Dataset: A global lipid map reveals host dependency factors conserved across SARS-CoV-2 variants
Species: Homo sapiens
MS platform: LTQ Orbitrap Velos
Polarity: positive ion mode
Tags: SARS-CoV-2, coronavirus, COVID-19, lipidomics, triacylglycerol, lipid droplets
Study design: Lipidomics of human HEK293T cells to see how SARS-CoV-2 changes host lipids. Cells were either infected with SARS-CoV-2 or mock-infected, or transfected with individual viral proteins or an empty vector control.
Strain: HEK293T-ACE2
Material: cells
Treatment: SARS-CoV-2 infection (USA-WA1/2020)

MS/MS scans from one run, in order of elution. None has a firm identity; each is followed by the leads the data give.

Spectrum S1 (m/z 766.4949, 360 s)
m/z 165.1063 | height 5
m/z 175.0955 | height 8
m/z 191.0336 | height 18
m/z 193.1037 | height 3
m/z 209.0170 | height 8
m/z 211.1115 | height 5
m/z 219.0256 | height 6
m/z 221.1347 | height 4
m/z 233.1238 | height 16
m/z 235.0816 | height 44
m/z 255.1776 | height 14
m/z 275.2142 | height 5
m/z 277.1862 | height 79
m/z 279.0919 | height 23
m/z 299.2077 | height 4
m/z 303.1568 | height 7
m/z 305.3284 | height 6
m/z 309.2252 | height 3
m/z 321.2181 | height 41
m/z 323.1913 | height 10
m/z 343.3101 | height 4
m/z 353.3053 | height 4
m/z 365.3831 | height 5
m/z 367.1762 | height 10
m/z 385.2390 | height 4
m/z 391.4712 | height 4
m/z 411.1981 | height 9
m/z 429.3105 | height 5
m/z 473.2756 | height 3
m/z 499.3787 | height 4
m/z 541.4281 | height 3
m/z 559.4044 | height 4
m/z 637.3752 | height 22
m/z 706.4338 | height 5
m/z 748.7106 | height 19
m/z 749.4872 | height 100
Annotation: Ion formula C38H72NO14+; adduct and structure open. This scan alone may not settle the call.

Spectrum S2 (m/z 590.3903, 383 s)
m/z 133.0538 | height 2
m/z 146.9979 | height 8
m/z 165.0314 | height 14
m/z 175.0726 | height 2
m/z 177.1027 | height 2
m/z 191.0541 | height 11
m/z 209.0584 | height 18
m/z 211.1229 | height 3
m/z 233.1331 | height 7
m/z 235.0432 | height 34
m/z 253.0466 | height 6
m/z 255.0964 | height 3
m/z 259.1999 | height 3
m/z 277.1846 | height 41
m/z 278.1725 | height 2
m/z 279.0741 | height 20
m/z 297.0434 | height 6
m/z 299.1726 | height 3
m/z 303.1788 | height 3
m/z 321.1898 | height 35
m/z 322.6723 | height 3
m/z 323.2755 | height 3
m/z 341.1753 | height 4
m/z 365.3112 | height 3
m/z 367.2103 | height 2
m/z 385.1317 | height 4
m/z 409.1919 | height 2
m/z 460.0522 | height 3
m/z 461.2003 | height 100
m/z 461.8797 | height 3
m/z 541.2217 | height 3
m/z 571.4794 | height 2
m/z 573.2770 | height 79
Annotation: Ion formula C30H56NO10+; adduct and structure open. This scan alone may not settle the call. Much of the strong signal is not assigned to this ion.

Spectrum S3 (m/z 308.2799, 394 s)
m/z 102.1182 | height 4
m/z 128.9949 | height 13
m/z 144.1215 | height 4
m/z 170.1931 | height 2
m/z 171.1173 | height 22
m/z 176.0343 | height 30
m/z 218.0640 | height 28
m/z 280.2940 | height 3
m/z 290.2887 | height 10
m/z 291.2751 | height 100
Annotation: Best ion formula, uncertain: C16H38NO4+. Another ion of the same compound would help confirm this.

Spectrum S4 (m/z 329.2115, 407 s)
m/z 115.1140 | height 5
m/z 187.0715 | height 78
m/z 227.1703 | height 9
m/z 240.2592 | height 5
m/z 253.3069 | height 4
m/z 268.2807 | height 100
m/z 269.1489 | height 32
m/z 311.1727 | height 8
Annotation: Ion formula C21H29O3+; adduct and structure open. This scan alone may not settle the call. Much of the strong signal is not assigned to this ion.

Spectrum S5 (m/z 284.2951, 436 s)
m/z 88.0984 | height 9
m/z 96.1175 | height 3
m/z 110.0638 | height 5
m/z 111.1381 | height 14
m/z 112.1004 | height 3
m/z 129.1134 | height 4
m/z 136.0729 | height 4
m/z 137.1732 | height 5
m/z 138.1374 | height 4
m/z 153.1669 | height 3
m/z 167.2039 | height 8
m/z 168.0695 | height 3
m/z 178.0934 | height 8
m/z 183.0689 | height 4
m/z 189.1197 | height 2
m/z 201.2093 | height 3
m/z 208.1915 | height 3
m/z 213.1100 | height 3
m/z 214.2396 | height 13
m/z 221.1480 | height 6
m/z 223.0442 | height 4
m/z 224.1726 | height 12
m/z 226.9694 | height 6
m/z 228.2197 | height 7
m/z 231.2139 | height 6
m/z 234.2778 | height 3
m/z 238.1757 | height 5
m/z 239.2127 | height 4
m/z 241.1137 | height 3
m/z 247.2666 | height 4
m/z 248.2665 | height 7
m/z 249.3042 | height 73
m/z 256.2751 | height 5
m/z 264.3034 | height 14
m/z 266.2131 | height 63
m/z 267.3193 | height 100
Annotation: Best ion formula, uncertain: C18H38NO+. Much of the strong signal is not assigned to this ion.

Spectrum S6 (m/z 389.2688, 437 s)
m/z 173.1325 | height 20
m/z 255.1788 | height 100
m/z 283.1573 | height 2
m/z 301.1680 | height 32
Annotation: Best ion formula, uncertain: C24H37O4+. Much of the strong signal is not assigned to this ion.

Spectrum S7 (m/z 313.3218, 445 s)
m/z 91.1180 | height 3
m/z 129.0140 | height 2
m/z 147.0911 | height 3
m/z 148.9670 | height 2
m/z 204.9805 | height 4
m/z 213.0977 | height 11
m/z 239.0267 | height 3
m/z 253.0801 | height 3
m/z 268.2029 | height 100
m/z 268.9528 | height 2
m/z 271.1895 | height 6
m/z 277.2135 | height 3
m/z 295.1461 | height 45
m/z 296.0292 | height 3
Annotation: Ion formula C19H41N2O+; adduct and structure open. This scan alone may not settle the call. Much of the strong signal is not assigned to this ion.

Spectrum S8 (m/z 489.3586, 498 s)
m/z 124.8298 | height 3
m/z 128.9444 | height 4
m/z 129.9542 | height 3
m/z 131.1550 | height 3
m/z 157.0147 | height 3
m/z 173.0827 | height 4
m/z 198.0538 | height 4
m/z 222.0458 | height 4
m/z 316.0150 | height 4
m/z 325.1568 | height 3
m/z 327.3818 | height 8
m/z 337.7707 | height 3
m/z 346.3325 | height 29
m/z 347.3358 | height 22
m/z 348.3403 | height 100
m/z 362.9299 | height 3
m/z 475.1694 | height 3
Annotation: Best ion formula, uncertain: C30H49O5+. This scan alone may not settle the call. (p = 0.90).
Possible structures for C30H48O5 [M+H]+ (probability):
  0.11 bayogenin, CC1(C)CCC2(C(=O)O)CCC3(C)C(=CCC4C5(C)CC(O)C(O)C(C)(CO)C5CCC43C)C2C1
  0.89 something else
